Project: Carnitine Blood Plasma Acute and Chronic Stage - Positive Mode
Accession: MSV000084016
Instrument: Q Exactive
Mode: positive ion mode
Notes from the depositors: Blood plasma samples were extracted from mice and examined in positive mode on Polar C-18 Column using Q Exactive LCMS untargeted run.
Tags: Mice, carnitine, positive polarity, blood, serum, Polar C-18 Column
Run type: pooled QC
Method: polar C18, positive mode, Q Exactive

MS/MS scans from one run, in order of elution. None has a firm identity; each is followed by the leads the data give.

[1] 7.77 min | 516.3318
55.0550:3 57.0344:6[C3H5O+] 57.0706:13[C4H9+] 69.0341:7[C4H5O+] 69.0705:6[C5H9+] 69.8929:12 79.0549:7[C6H7+] 81.0703:10[C6H9+] 85.0653:13[C5H9O+] 91.0547:23[C7H7+] 105.0702:3 111.0806:11[C7H11O+] 127.0754:9[C7H11O2+] 133.1012:100[C10H13+] 149.0960:30[C10H13O+] 153.0908:8[C9H13O2+] 171.1012:16[C9H15O3+] 189.1119:16[C9H17O4+] 337.2000:6
Assignment: Ion C30H46NO6+, likely [M+NH4]+ of C30H42O6; structure open. Confidence 0.75.

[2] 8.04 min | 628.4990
57.0707:7[C4H9+] 67.0548:4[C5H7+] 71.0862:5[C5H11+] 81.0704:4[C6H9+] 85.1018:4[C6H13+] 87.0445:5[C4H7O2+] 89.0602:100[C4H9O2+] 91.0544:6[C7H7+] 95.0860:4 130.0861:6 133.0860:67[C6H13O3+] 177.1122:27[C8H17O4+] 221.1377:8 283.1741:5 341.3053:5[C21H41O3+] 342.3065:5 371.2274:4[C16H35O9+] 415.2533:48[C18H39O10+]
Assignment: [M+NH4]+ of C32H66O10; a weak lead is CCCCCCCCCCCCCCOCCOCCOCCOCCOCCOCCOCCOCCOCCO or something close to it. Class: Organooxygen compounds. Confidence 0.63.
Chance of each structure for C32H66O10 [M+NH4]+: CCCCCCCCCCCCCCOCCOCCOCCOCCOCCOCCOCCOCCOCCO, p=0.63 | something else, p=0.37

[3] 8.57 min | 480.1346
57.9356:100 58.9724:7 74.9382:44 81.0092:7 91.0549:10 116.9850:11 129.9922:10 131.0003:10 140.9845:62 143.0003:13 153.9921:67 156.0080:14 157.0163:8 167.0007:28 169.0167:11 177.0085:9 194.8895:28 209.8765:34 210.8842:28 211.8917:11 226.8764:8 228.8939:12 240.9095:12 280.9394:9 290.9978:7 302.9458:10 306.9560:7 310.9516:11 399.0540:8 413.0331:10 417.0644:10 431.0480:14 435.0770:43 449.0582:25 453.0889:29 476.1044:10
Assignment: Losses from the precursor: C2H7N to 435.0770. Low-mass fragments fit 91.0549 C7H7+.

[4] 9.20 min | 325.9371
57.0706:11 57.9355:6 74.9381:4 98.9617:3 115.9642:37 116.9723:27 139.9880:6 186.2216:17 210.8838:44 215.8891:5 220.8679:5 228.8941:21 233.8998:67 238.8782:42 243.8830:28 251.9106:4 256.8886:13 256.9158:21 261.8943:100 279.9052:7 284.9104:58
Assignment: Likely inorganic or metal-containing ion. Confidence 0.80.

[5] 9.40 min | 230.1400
57.0707:2[C4H9+] 58.0659:9[C3H8N+] 62.0607:1 66.0344:2[C4H4N+] 71.0861:1[C5H11+] 82.0658:4[C5H8N+] 107.0607:8[C6H7N2+] 118.9494:3 119.9572:1 120.9651:3 121.9729:2 124.0871:15[C6H10N3+] 136.9600:1 143.9806:1 144.9887:2 147.9519:1 148.0870:13[C8H10N3+] 149.0825:4[C7H9N4+] 165.9623:3 172.0870:2[C10H10N3+] 188.9789:3 189.1137:4[C10H13N4+] 212.1648:1 212.2367:2 230.1401:100[C12H16N5+ precursor]
Assignment: Best ion formula, uncertain: C12H16N5+. Confidence 0.76.

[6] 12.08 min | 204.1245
121.9664:5 122.0714:48[C6H8N3+] 136.0874:2[C7H10N3+] 145.0652:3 146.0710:10[C8H8N3+] 162.1030:3[C9H12N3+] 162.9068:17 163.0974:12[C8H11N4+] 187.0979:10[C10H11N4+] 204.1252:100[C10H14N5+ precursor]
Assignment: Ion C10H14N5+, likely [M+H]+ of C10H13N5; structure open. Confidence 0.71.
